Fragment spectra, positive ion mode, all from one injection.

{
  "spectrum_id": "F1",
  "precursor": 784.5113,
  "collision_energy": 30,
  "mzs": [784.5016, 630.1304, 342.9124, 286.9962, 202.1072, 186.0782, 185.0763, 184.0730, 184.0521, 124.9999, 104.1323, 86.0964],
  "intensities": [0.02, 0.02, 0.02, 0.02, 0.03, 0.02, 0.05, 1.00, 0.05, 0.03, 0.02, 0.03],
  "ion": ["precursor", "", "", "", "", "", "", "C5H15NO4P+", "", "", "", ""]
}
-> A weak lead: PC 34:5;O2, C42H74NO10P, [M+H]+. Observed at 285 s.

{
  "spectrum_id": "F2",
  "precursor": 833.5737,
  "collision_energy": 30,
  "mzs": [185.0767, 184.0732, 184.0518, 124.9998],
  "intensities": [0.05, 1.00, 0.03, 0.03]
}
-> Ion formula probably C44H83NO11P+. The selected precursor is its M+1 isotope peak. Observed at 285 s.

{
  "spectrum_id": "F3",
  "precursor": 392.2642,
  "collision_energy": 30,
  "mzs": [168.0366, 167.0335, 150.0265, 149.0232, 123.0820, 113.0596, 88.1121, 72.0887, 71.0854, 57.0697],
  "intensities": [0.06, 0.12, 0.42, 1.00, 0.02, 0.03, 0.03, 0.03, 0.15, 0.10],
  "ion": ["", "C8H7O4+", "", "C8H5O3+", "", "", "", "", "C5H11+", "C4H9+"]
}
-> Ion formula probably C19H38NO7+. This ion alone may not settle the call. The spectrum may be mixed. Observed at 286 s.

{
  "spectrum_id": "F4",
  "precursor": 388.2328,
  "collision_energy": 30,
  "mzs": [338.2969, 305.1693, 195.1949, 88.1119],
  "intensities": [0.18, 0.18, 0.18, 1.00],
  "ion": ["", "", "", "C5H14N+"]
}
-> Ion formula probably C19H34NO7+. This ion alone may not settle the call. The spectrum may be mixed. Observed at 286 s.

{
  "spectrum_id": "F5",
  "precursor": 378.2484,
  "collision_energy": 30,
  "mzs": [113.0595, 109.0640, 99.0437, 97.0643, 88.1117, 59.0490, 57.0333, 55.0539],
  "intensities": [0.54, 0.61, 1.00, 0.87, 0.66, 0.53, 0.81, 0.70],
  "ion": ["C6H9O2+", "C7H9O+", "C5H7O2+", "C6H9O+", "C5H14N+", "C3H7O+", "C3H5O+", "C4H7+"]
}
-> Ion formula probably C18H36NO7+. The spectrum may be mixed. Observed at 286 s.

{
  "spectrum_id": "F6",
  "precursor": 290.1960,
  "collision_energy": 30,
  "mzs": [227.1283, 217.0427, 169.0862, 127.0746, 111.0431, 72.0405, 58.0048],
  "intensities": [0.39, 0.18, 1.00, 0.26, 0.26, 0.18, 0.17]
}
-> Ion formula probably C14H28NO5+. This scan alone may not settle the call. The spectrum may be mixed. Observed at 286 s.

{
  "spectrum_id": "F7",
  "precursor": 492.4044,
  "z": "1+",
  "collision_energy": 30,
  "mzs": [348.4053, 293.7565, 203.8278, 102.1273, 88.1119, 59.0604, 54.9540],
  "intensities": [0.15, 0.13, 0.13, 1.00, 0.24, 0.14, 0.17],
  "ion": ["", "", "", "C6H16N+", "C5H14N+", "", ""]
}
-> Ion formula probably C30H54NO4+. This scan alone may not settle the call. The spectrum may be mixed. Observed at 286 s.

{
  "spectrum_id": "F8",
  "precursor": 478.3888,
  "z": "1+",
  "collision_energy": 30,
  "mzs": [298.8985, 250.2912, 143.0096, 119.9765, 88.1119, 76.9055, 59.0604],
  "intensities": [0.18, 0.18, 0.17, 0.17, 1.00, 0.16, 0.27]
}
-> Ion formula probably C29H52NO4+. This scan alone may not settle the call. Some main peaks are unassigned, so the spectrum may be mixed. Observed at 287 s.

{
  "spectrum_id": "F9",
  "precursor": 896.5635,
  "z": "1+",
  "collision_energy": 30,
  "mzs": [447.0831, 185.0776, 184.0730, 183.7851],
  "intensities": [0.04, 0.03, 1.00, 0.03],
  "ion": ["", "", "C5H15NO4P+", ""]
}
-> Ion formula probably C48H83NO12P+. Observed at 287 s.

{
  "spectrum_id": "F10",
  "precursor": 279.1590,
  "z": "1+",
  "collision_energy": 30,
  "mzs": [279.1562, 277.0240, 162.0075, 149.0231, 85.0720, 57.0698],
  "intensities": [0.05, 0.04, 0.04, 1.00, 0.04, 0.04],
  "ion": ["precursor", "", "", "C8H5O3+", "", ""]
}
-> Ion C16H23O4+, likely [M+H]+ of C16H22O4; structure open. Observed at 287 s.
Chance of each structure for C16H22O4 [M+H]+: Dibutyl phthalate, CCCCOC(=O)c1ccccc1C(=O)OCCCC 0.30 | Diisobutyl phthalate, CC(C)COC(=O)c1ccccc1C(=O)OCC(C)C 0.17 | Octyl hydrogen phthalate, CCCCCCCCOC(=O)c1ccccc1C(=O)O 0.05 | something else 0.48

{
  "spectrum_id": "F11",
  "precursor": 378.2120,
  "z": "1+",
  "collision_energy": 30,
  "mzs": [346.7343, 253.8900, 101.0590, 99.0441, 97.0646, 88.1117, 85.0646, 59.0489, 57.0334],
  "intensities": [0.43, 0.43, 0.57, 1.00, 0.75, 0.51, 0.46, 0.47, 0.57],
  "ion": ["", "", "C5H9O2+", "C5H7O2+", "C6H9O+", "C5H14N+", "C5H9O+", "C3H7O+", "C3H5O+"]
}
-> Ion formula probably C17H32NO8+. Observed at 287 s.
Chance of each structure for C17H28O8 [M+NH4]+: C(OCC(COCC1CO1)(COCC1CO1)COCC1CO1)C1CO1 0.22 | something else 0.78

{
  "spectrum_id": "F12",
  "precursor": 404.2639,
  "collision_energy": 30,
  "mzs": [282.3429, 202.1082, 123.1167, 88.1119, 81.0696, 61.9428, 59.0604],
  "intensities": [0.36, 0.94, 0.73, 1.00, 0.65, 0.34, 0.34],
  "ion": ["", "", "C9H15+", "C5H14N+", "C6H9+", "", ""]
}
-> Ion formula probably C20H38NO7+. This scan alone may not settle the call. The spectrum may be mixed. Observed at 287 s.

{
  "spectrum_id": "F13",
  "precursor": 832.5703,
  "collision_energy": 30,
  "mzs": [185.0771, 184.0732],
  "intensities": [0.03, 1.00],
  "ion": ["", "C5H15NO4P+"]
}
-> Ion formula probably C44H83NO11P+. This scan alone may not settle the call. Observed at 287 s.

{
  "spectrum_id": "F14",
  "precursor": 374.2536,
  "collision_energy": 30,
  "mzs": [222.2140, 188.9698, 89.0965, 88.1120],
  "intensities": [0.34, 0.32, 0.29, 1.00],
  "ion": ["", "", "C5H13O+", "C5H14N+"]
}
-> Ion formula probably C19H36NO6+. This scan alone may not settle the call. The spectrum may be mixed. Observed at 288 s.

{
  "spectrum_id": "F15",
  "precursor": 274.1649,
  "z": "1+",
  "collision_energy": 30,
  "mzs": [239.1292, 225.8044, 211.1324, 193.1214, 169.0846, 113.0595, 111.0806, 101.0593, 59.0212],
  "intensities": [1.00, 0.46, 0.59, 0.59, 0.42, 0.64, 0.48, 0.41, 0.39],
  "ion": ["", "", "C12H19O3+", "C12H17O2+", "C9H13O3+", "C6H9O2+", "C7H11O+", "C5H9O2+", ""]
}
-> Ion C13H24NO5+, likely [M+NH4]+ of C13H20O5; structure open. Observed at 288 s.

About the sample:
Sample origin: Caenorhabditis elegans
Acquired on: Thermo Orbitrap ID-X Tribrid
Study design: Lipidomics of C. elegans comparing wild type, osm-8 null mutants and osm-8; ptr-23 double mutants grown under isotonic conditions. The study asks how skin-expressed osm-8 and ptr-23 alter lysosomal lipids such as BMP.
Time: day 1 adult
Medium: NGM plates with OP50, 51 mM NaCl
Method: positive mode lipidomics, C18
Material: whole worms (day 1 adults)
Genotype: wild type
Data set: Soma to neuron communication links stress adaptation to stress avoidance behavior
